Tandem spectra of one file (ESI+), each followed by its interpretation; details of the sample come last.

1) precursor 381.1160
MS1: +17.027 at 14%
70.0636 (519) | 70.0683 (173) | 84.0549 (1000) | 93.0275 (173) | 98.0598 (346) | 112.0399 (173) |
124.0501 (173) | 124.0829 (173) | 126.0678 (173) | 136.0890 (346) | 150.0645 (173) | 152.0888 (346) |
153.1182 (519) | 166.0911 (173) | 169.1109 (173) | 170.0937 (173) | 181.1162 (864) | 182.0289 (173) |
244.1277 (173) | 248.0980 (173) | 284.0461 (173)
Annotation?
Fragments with one fitting formula: 112.0399 C5H6NO2+, 70.0636 C4H8N+. Often a marker: 70.0636 (proline immonium); isomers are possible. It comes off at 451 s.

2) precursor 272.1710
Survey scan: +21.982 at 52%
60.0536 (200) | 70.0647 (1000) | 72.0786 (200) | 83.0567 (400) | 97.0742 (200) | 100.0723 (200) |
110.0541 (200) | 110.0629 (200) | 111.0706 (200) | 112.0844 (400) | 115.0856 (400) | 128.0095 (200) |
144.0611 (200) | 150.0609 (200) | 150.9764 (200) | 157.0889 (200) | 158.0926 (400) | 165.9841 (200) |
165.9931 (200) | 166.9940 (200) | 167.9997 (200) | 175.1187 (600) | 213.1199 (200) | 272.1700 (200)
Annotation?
Ion formula C11H22N5O3+; adduct and structure open. This scan alone may not settle the call. It comes off at 466 s.

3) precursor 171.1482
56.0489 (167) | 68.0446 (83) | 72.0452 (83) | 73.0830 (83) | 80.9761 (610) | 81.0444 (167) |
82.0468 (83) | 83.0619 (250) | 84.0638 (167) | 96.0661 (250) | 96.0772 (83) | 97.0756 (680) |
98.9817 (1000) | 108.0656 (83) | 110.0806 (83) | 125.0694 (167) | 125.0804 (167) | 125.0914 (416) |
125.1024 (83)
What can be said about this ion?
Ion formula probably C9H19N2O+. This ion alone may not settle the call. Some main peaks are unassigned, so the spectrum may be mixed. The spectrum may be mixed. It comes off at 466 s.

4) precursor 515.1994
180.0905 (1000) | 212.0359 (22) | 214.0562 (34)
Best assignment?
Ranked ion formulas (unconfirmed): C24H32N2NaO9+, score 0.16. It comes off at 458 s.

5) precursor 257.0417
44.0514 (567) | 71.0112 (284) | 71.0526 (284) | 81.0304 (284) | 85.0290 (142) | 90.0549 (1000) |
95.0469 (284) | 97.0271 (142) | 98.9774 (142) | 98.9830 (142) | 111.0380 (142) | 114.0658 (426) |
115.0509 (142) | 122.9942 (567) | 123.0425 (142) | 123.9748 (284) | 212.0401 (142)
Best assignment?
Fragments with one fitting formula: 90.0549 C3H8NO2+, 85.0290 C4H5O2+. It comes off at 452 s.

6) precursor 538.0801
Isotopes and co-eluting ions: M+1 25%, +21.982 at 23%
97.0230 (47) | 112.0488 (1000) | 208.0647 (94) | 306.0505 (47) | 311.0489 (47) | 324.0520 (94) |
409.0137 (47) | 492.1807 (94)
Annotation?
Ranked ion formulas (unconfirmed): C30H15F3N3O2S+, score 0.17. It comes off at 462 s.

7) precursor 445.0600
132.0829 (34) | 136.0496 (687) [C6H6N3O+] | 137.0315 (23) | 154.0515 (23) | 162.9781 (45) | 162.9906 (23) |
216.0119 (1000) | 216.9962 (23) | 234.0054 (34) | 234.0204 (76) | 295.9940 (34) | 313.9778 (34)
Which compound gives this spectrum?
Ion formula probably C8H20N6NaO10P2+. Likely class: Carboxylic acids and derivatives. Confidence 0.84. It comes off at 455 s.
Structure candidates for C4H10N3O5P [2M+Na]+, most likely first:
  Phosphocreatine, CN(CC(=O)O)C(=N)NP(=O)(O)O 0.30
  not listed 0.70

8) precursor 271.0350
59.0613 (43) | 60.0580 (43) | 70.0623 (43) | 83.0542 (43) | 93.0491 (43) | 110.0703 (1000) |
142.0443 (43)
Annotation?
Ranked ion formulas (unconfirmed): C8H12N2NaO5S+, score 0.18. The spectrum may be mixed. It comes off at 465 s.

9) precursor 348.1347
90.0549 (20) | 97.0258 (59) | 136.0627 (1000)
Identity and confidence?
Ranked ion formulas (unconfirmed): C20H18N3O3+, score 0.19. The spectrum may be mixed. It comes off at 465 s.

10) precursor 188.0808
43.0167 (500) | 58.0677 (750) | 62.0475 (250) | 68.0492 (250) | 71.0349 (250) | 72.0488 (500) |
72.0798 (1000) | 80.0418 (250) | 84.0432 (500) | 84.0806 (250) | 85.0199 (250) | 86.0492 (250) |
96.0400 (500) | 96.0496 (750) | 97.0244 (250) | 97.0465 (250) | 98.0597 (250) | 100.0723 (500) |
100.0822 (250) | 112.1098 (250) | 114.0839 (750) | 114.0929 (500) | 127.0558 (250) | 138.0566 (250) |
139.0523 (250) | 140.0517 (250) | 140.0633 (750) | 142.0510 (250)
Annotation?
Fragments with one fitting formula: 84.0806 C5H10N+, 72.0798 C4H10N+, 68.0492 C4H6N+, 43.0167 C2H3O+. Often a marker: 84.0806 (lysine or pipecolate immonium); isomers are possible. The spectrum may be mixed. It comes off at 441 s.

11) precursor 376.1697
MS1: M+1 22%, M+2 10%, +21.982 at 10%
70.0623 (200) | 72.0797 (1000) [C4H10N+] | 72.0881 (400) | 84.0393 (200) | 84.0496 (600) | 86.0961 (400) [C5H12N+] |
88.0353 (200) | 102.0471 (400) | 102.0528 (200) | 118.0775 (400) | 129.1040 (200) | 130.0477 (200) |
133.0714 (200) | 134.0441 (200) [C4H8NO4+] | 138.0581 (200) | 155.0804 (200) [C7H11N2O2+] | 156.0549 (200) [C9H6N3+] | 156.0935 (200) |
167.0811 (200) [C8H11N2O2+] | 184.0934 (400) [C4H14N3O5+ (loss of C11H12O3)] | 202.1280 (200) | 203.0761 (200) | 212.0707 (400) [C13H10NO2+ (loss of C2H16N2O6)] | 215.1308 (200) |
230.0986 (800) [C5H16N3O7+ (loss of C10H10O)] | 230.1114 (200) [C9H16N3O4+ (loss of C6H10O4)] | 242.0788 (200) | 247.1247 (200)
What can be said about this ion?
Ion formula probably C15H26N3O8+. The call may need more than this one scan. Confidence 0.56. It comes off at 446 s.

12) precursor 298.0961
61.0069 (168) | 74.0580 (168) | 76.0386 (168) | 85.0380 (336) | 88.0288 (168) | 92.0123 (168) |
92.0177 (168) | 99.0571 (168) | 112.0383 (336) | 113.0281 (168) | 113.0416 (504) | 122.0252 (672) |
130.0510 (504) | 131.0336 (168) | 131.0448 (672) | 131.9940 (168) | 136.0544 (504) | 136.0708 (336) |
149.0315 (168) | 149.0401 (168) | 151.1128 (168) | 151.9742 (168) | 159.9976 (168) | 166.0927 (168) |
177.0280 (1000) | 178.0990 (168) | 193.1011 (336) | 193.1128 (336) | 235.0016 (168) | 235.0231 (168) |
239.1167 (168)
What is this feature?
Fragments with one fitting formula: 151.1128 C10H15O+, 76.0386 C2H6NO2+. It comes off at 466 s.

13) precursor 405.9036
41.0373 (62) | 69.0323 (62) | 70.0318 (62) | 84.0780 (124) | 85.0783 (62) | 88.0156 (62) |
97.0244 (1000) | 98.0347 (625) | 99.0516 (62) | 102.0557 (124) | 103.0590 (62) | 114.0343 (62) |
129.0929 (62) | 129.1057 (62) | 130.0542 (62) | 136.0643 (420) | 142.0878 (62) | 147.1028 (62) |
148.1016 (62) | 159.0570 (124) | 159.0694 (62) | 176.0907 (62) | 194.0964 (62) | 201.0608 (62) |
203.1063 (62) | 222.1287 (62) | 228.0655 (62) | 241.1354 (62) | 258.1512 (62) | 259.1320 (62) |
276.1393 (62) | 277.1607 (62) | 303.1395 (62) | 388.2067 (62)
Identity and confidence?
Fragments with one fitting formula: 102.0557 C4H8NO2+, 41.0373 C3H5+. The spectrum may be mixed. It comes off at 441 s.

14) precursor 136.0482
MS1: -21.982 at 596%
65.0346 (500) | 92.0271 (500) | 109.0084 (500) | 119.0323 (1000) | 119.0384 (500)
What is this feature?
Ion formula C4H7N3NaO+; adduct and structure open. This ion alone may not settle the call. Some main peaks are unassigned, so the spectrum may be mixed. It comes off at 457 s.

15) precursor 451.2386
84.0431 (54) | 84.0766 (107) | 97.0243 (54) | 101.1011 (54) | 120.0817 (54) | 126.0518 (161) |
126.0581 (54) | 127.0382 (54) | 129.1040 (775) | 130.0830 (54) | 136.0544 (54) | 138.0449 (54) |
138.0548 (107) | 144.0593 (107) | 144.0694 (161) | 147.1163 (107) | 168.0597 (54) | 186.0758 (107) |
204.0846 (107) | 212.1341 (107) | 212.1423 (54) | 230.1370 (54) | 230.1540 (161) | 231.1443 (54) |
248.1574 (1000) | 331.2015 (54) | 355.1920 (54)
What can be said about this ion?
Neutral losses: C8H13NO5 to 248.1574. Fragments with one fitting formula: 120.0817 C8H10N+. It comes off at 446 s.

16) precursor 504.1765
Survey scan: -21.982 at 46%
199.1047 (56) [C7H16N2NaO3+] | 238.0790 (56) [C8H13N3NaO4+] | 289.1006 (167) | 358.1139 (56) [C15H20NO9+ (loss of C3H11N2NaO3)] | 358.1325 (56) [C12H24NO11+ (loss of C6H7N2NaO)] | 389.1594 (223) |
487.1491 (167) [C18H28N2NaO12+ (loss of NH3)] | 504.1770 (1000) [C18H31N3NaO12+ (precursor)]
Best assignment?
Ion formula probably C18H31N3NaO12+. This ion alone may not settle the call. Confidence 0.74. It comes off at 461 s.

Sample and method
Sample origin: Homo sapiens
Acquired on: ABI Sciex 6600 TripleTOF
Sample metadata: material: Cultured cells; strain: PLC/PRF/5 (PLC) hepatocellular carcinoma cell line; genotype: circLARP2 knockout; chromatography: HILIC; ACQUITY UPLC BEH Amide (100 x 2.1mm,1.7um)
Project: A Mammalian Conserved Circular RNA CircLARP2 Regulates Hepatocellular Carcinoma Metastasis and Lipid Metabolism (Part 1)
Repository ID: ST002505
